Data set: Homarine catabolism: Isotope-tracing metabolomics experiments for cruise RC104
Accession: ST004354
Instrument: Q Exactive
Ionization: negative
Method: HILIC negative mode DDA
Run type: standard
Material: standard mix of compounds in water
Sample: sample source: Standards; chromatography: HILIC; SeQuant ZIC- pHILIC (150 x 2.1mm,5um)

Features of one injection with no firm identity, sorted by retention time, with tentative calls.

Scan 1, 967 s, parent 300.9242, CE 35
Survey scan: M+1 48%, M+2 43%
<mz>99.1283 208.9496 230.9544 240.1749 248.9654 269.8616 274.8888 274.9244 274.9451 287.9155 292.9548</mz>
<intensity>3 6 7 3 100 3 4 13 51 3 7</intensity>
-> Likely inorganic or metal-containing ion. Estimated probability 0.80.

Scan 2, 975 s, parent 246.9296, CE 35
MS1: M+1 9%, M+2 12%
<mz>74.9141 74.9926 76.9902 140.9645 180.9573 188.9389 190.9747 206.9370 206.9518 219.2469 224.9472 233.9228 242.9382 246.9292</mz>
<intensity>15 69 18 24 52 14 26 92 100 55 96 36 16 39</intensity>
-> Likely inorganic or metal-containing ion. A better scan would help confirm this. Estimated probability 0.78.

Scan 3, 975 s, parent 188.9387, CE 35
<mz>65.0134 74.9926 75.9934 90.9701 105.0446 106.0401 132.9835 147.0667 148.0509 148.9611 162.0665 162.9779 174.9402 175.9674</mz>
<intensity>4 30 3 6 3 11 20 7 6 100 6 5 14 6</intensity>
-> Likely inorganic or metal-containing ion. A better scan would help confirm this. Estimated probability 0.78.

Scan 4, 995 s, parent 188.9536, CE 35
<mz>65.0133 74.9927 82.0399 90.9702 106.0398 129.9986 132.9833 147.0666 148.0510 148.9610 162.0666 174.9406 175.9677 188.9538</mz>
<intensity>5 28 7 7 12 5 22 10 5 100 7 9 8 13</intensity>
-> Likely inorganic or metal-containing ion. A better scan would help confirm this. Estimated probability 0.78. The spectrum may be mixed.

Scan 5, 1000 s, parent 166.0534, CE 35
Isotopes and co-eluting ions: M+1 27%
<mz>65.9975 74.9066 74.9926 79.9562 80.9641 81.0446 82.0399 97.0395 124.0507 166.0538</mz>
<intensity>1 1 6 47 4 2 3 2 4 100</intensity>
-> Unknown.

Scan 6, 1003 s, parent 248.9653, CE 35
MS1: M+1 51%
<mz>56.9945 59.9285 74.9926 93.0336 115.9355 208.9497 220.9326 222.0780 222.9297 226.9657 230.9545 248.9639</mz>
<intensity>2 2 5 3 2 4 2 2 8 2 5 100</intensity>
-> Likely inorganic or metal-containing ion. Estimated probability 0.80.

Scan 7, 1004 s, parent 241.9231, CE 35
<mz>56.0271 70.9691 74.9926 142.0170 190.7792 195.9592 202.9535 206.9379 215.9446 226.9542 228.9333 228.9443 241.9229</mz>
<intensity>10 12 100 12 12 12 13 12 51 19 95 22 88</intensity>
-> Likely inorganic or metal-containing ion. Estimated probability 0.80.

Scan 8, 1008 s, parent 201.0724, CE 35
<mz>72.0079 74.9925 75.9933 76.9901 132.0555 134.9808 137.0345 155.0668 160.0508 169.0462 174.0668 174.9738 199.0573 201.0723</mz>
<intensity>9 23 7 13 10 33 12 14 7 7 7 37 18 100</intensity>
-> Losses from the precursor: CH2O2 to 155.0668.

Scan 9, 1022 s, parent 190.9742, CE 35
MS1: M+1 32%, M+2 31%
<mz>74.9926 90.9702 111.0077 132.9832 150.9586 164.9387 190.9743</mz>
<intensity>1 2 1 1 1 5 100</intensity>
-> Losses from the precursor: HPO3 to 111.0077. Small ions: 111.0077 C5H3O3-.

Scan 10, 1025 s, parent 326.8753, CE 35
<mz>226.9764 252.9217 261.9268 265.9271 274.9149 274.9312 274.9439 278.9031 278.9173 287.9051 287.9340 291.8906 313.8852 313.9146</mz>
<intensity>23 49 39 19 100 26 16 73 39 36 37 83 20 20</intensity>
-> Likely inorganic or metal-containing ion. Estimated probability 0.80.

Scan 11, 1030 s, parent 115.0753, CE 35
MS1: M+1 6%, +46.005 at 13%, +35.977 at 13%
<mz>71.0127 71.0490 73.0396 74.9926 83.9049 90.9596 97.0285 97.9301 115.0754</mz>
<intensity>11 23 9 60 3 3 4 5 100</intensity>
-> Small ions: 73.0396 C2H5N2O-, 71.0127 C3H3O2-.

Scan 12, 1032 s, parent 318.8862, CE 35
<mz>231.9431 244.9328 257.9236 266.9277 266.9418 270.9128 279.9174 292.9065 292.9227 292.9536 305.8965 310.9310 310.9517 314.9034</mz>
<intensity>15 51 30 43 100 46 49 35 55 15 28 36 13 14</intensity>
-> Likely inorganic or metal-containing ion. Estimated probability 0.80.

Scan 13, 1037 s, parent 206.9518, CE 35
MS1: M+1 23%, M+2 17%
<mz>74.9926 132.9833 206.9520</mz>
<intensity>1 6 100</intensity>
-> Likely inorganic or metal-containing ion. A better scan would help confirm this. Estimated probability 0.78.

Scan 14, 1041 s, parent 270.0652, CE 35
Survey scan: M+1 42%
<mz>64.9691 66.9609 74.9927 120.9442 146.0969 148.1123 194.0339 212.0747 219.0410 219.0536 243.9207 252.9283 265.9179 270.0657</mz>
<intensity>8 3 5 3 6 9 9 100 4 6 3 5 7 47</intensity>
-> No confident match or formula.

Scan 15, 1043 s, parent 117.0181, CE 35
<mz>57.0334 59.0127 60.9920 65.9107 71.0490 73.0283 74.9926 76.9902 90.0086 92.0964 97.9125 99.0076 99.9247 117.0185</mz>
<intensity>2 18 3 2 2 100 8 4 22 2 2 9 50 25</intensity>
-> Ion C4H5O4-, likely [M-H]- of C4H6O4; structure open. Estimated probability 0.89. The spectrum may be mixed.
Candidates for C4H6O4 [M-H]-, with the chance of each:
0.12 Succinic acid, O=C(O)CCC(=O)O
0.06 2-(2-hydroxyoxiran-2-yl)acetic acid, O=C(O)CC1(O)CO1
0.06 Erythronolactone, O=C1OCC(O)C1O
0.04 3-Methoxy-3-oxopropanoic acid, COC(=O)CC(=O)O
0.72 other

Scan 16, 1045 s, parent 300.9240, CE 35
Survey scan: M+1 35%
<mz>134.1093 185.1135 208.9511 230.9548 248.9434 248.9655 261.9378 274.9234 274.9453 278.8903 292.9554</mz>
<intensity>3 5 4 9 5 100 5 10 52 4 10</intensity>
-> Likely inorganic or metal-containing ion. Estimated probability 0.80.

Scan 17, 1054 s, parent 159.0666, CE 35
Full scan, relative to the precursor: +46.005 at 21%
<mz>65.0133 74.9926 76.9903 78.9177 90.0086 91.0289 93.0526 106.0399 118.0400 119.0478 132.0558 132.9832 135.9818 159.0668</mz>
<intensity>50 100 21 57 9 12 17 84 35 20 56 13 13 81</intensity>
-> Tentative composition C8H7N4-. The call may need more than this one scan. Estimated probability 0.70.

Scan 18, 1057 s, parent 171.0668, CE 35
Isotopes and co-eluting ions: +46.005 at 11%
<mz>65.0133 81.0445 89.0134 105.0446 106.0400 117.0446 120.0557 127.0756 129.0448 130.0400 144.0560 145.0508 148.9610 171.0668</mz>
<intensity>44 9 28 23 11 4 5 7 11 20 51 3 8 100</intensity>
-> Tentative composition C9H7N4-. The call may need more than this one scan. Estimated probability 0.68.
Candidates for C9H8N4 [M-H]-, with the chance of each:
0.13 2-(2-phenylhydrazinyl)propanedinitrile, N#CC(C#N)NNc1ccccc1
0.04 CC(CC(C#N)C#N)C(C#N)C#N (in silico)
0.04 2-ethylpropane-1,1,3,3-tetracarbonitrile, CCC(C(C#N)C#N)C(C#N)C#N
0.79 other

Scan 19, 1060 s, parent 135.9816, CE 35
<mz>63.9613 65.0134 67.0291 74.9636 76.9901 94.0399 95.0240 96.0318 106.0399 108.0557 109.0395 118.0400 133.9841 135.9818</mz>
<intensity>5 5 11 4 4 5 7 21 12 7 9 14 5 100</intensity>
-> Unassigned.

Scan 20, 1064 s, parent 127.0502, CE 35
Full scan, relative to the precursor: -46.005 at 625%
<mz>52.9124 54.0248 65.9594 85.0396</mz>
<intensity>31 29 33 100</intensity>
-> Tentative composition C5H7N2O2-. Estimated probability 0.51.

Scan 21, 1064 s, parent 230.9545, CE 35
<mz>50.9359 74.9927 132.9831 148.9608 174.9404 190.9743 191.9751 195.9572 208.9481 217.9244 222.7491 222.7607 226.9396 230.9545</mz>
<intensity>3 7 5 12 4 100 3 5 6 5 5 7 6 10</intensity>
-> Likely inorganic or metal-containing ion. Estimated probability 0.80.

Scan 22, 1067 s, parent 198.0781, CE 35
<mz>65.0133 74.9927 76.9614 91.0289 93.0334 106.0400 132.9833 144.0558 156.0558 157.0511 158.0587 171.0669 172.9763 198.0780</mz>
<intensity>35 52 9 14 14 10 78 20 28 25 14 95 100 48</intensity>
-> Losses from the precursor: HCN to 171.0669.

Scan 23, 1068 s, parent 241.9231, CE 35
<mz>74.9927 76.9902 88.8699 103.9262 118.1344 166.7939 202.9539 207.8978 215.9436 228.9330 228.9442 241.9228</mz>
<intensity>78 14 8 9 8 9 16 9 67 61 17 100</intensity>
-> Likely inorganic or metal-containing ion. Estimated probability 0.80. The spectrum may be mixed.

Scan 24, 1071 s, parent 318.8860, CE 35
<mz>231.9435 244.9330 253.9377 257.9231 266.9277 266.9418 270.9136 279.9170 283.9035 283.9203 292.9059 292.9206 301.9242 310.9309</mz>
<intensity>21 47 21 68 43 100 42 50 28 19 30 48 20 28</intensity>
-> Likely inorganic or metal-containing ion. Estimated probability 0.80.

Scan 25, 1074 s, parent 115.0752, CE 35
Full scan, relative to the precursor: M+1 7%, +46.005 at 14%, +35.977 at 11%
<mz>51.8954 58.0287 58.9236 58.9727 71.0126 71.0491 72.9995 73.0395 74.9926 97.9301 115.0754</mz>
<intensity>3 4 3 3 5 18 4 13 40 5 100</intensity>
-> Small ions: 73.0395 C2H5N2O-, 71.0126 C3H3O2-, 58.0287 C2H4NO-.

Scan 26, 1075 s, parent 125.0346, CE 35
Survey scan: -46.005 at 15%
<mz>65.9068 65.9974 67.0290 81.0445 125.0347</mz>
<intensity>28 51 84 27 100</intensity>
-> Tentative composition C5H5N2O2-. Estimated probability 0.52.

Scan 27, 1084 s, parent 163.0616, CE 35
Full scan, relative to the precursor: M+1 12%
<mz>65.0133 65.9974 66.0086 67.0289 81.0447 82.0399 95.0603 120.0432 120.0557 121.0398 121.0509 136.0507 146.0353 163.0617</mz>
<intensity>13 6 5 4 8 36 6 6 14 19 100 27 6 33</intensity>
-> Tentative composition C7H7N4O-. This ion alone may not settle the call. Estimated probability 0.74.

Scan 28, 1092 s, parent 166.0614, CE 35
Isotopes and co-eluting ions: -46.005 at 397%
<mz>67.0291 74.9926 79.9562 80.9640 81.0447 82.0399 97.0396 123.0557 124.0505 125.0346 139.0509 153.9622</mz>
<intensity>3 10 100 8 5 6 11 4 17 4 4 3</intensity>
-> Losses from the precursor: C2H2O to 124.0505. Small ions: 97.0396 C4H5N2O-.

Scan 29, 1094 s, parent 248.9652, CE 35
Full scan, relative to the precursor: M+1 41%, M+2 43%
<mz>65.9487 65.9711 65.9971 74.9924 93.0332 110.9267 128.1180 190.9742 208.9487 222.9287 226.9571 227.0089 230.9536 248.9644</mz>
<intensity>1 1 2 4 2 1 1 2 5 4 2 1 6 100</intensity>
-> Likely inorganic or metal-containing ion. Estimated probability 0.80.
